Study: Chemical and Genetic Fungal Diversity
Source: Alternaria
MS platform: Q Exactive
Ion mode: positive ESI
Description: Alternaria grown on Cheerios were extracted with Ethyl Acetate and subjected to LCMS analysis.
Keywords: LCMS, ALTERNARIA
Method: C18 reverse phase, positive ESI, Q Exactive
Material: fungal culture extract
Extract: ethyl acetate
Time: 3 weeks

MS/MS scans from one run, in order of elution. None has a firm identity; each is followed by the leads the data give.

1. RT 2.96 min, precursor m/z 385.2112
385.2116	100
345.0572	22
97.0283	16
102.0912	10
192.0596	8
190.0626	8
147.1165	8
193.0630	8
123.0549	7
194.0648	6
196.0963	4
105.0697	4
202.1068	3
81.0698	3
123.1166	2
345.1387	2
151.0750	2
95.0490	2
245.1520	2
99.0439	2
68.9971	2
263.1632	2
Best ion formula, uncertain: C22H29N2O4+. A better scan would help confirm this. Confidence 0.76.
Fragment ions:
  m/z 385.2116 precursor
  m/z 263.1632 C16H23O3+
  m/z 202.1068 C9H16NO4+
  m/z 196.0963 C10H14NO3+
  m/z 190.0626 C11H10O3+•
  m/z 151.0750 C9H11O2+
  m/z 147.1165 C11H15+
  m/z 123.1166 C9H15+
  m/z 123.0549 C6H7N2O+
  m/z 105.0697 C8H9+
  m/z 102.0912 C5H12NO+
  m/z 99.0439 C5H7O2+
  m/z 97.0283 C5H5O2+
  m/z 95.0490 C6H7O+
  m/z 81.0698 C6H9+
  m/z 68.9971 C3HO2+

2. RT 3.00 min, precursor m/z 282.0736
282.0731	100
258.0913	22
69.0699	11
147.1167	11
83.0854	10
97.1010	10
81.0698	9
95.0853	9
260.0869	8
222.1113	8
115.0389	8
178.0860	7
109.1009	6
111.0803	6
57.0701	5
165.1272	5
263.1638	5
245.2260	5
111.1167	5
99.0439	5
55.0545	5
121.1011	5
Best ion formula, uncertain: C14H13NNaO4+. Another ion of the same compound would help confirm this.

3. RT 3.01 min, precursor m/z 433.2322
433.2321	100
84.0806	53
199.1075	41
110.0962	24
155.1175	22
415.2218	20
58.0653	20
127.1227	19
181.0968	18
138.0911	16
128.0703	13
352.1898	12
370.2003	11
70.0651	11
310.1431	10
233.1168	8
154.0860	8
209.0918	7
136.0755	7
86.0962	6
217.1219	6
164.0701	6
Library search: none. Ranked ion formulas (unconfirmed): C23H33N2O6+, score 0.94. Top candidate: [M+H]+ of C23H32N2O6. Assuming C23H33N2O6+: assigned ions: 415.2218 C23H31N2O5+, 370.2003 C22H28NO4+, 352.1898 C22H26NO3+, 233.1168 C14H17O3+, 217.1219 C14H17O2+, 209.0918 C10H13N2O3+, 199.1075 C9H15N2O3+, 181.0968 C9H13N2O2+, 164.0701 C9H10NO2+, 155.1175 C8H15N2O+, 154.0860 C8H12NO2+, 138.0911 C8H12NO+, 136.0755 C8H10NO+, 128.0703 C6H10NO2+, 127.1227 C7H15N2+, 110.0962 C7H12N+, 86.0962 C5H12N+, 84.0806 C5H10N+, 70.0651 C4H8N+, 58.0653 C3H8N+. Precursor loses H2O to 415.2218.

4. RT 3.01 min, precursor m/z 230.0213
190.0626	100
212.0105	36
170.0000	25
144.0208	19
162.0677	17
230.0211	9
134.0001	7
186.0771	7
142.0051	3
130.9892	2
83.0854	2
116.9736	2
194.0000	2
Ion C9H9ClNO4+, likely [M+H]+ of C9H8ClNO4; structure open. Some main peaks are unassigned, so the spectrum may be mixed.

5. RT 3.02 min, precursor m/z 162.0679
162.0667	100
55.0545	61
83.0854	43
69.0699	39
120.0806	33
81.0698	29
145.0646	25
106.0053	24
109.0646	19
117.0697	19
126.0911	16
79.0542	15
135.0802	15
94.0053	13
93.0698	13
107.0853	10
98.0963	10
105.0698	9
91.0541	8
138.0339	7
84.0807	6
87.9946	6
Best ion formula, uncertain: C7H13ClNO+. May be an in-source fragment. Confidence 0.70.
Fragment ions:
  m/z 162.0667 precursor
  m/z 126.0911 C7H12NO+ (HCl lost)
  m/z 106.0053 C3H5ClNO+ (C4H8 lost)
  m/z 98.0963 C6H12N+ (CHClO lost)
  m/z 94.0053 C2H5ClNO+ (C5H8 lost)
  m/z 93.0698 C7H9+ (H4ClNO lost)
  m/z 87.9946 C3H3ClN+ (C4H10O lost)
  m/z 84.0807 C5H10N+ (C2H3ClO lost)
  m/z 83.0854 C6H11+ (CH2ClNO lost)
  m/z 81.0698 C6H9+ (CH4ClNO lost)
  m/z 79.0542 C6H7+ (CH6ClNO lost)
  m/z 69.0699 C5H9+ (C2H4ClNO lost)
  m/z 55.0545 C4H7+

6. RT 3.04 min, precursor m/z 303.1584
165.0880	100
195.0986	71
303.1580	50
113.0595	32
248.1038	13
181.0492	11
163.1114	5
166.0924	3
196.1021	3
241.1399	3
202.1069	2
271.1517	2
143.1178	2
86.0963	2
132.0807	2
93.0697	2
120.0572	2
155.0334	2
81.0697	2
Composition C18H23O4+; not identified further. A better scan would help confirm this. Some main peaks are unassigned, so the spectrum may be mixed.

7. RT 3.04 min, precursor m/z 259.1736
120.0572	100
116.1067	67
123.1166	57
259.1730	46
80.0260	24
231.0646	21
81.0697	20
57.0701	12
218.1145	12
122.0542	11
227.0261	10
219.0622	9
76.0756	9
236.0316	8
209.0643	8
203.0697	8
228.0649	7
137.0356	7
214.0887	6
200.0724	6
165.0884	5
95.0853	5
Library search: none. No formula scored well. Small ions: 123.1166 C9H15+, 116.1067 C6H14NO+, 81.0697 C6H9+, 76.0756 C3H10NO+, 57.0701 C4H9+.

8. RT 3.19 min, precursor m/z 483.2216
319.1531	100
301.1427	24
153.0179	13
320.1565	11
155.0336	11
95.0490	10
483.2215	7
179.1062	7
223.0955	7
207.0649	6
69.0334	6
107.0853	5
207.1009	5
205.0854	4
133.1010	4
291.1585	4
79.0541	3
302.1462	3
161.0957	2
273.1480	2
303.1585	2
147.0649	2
Best ion formula, uncertain: C24H35O10+. Confidence 0.65.
Fragment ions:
  m/z 483.2215 precursor
  m/z 319.1531 C18H23O5+
  m/z 301.1427 C18H21O4+
  m/z 223.0955 C12H15O4+
  m/z 207.1009 C12H15O3+
  m/z 207.0649 C11H11O4+
  m/z 205.0854 C12H13O3+
  m/z 179.1062 C11H15O2+
  m/z 155.0336 C7H7O4+
  m/z 153.0179 C7H5O4+
  m/z 133.1010 C10H13+
  m/z 107.0853 C8H11+
  m/z 95.0490 C6H7O+
  m/z 69.0334 C4H5O+

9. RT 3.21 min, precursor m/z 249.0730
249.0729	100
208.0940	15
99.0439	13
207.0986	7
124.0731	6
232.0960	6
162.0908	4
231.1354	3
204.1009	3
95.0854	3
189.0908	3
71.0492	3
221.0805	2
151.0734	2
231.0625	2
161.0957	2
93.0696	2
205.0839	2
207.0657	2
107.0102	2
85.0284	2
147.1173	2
Composition C11H14NaO5+; not identified further. A better scan would help confirm this.

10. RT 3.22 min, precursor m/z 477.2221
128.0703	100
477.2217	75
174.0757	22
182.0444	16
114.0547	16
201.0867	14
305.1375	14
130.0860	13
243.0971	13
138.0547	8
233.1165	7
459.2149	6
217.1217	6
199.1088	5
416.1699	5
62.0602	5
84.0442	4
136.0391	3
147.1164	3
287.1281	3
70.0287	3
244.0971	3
Best ion formula, uncertain: C24H33N2O8+. Confidence 0.65.
Fragment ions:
  m/z 477.2217 precursor
  m/z 416.1699 C22H26NO7+ (C2H7NO lost)
  m/z 305.1375 C17H21O5+
  m/z 243.0971 C10H15N2O5+
  m/z 233.1165 C14H17O3+
  m/z 217.1217 C14H17O2+
  m/z 201.0867 C8H13N2O4+
  m/z 182.0444 C8H8NO4+
  m/z 174.0757 C7H12NO4+
  m/z 138.0547 C7H8NO2+
  m/z 130.0860 C6H12NO2+
  m/z 128.0703 C6H10NO2+
  m/z 114.0547 C5H8NO2+
  m/z 62.0602 C2H8NO+

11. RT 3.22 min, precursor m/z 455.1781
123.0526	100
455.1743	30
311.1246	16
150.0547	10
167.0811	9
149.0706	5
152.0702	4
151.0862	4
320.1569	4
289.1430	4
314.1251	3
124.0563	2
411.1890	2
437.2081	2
Ion C22H28N2NaO7+, likely [M+Na]+ of C22H28N2O7; structure open. Another ion of the same compound would help confirm this. Confidence 0.73.
Fragment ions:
  m/z 455.1743 precursor
  m/z 311.1246 C17H20NaO4+
  m/z 167.0811 C8H11N2O2+
  m/z 152.0702 C8H10NO2+
  m/z 151.0862 C8H11N2O+
  m/z 150.0547 C8H8NO2+
  m/z 149.0706 C8H9N2O+
  m/z 123.0526 C4H8N2NaO+

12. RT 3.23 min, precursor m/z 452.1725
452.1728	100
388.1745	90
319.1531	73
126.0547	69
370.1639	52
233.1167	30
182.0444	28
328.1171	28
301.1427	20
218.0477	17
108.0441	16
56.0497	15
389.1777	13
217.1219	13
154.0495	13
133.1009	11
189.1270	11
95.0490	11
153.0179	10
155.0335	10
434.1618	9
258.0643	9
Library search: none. Ranked ion formulas (unconfirmed): C22H30NO7S+, score 0.88. Top candidate: [M+H]+ of C22H29NO7S. Assuming C22H30NO7S+: assigned ions: 434.1618 C22H28NO6S+, 388.1745 C21H26NO6+, 370.1639 C21H24NO5+, 328.1171 C18H18NO5+, 319.1531 C18H23O5+, 301.1427 C18H21O4+, 258.0643 C7H16NO7S+, 233.1167 C14H17O3+, 218.0477 C8H12NO4S+, 217.1219 C14H17O2+, 189.1270 C13H17O+, 182.0444 C8H8NO4+, 155.0335 C7H7O4+, 154.0495 C7H8NO3+, 153.0179 C7H5O4+, 133.1009 C10H13+, 126.0547 C6H8NO2+, 108.0441 C6H6NO+, 95.0490 C6H7O+, 56.0497 C3H6N+.

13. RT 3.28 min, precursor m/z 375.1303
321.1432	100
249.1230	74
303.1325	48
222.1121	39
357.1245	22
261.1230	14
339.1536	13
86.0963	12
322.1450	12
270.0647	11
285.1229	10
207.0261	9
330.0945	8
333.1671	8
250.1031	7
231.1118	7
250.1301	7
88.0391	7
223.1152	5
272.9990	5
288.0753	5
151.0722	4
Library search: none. No formula scored well. Precursor loses HCl to 339.1536. Small ions: 88.0391 C3H6NO2+, 86.0963 C5H12N+.

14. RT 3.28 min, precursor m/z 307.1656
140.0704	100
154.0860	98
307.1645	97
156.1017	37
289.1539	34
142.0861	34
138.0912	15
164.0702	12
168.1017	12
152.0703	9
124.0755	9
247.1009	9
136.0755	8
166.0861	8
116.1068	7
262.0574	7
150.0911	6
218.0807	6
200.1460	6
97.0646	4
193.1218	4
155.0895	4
Possibly a dimer of the ion at 154.0860. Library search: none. Ranked ion formulas (unconfirmed): C16H23N2O4+, score 0.62. Top candidate: [M+H]+ of C16H22N2O4. Assuming C16H23N2O4+: assigned ions: 289.1539 C16H21N2O3+, 218.0807 C12H12NO3+, 193.1218 C12H17O2+, 168.1017 C9H14NO2+, 166.0861 C9H12NO2+, 164.0702 C9H10NO2+, 156.1017 C8H14NO2+, 154.0860 C8H12NO2+, 152.0703 C8H10NO2+, 150.0911 C9H12NO+, 142.0861 C7H12NO2+, 140.0704 C7H10NO2+, 138.0912 C8H12NO+, 136.0755 C8H10NO+, 124.0755 C7H10NO+, 116.1068 C6H14NO+, 97.0646 C6H9O+.

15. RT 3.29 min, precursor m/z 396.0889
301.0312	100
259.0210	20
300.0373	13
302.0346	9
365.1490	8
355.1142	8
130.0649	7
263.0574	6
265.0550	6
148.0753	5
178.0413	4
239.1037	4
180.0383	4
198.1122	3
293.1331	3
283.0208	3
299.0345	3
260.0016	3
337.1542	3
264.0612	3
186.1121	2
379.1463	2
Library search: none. Ranked ion formulas (unconfirmed): C13H22N3O7S2+, score 0.10. Small ions: 130.0649 C9H8N+.
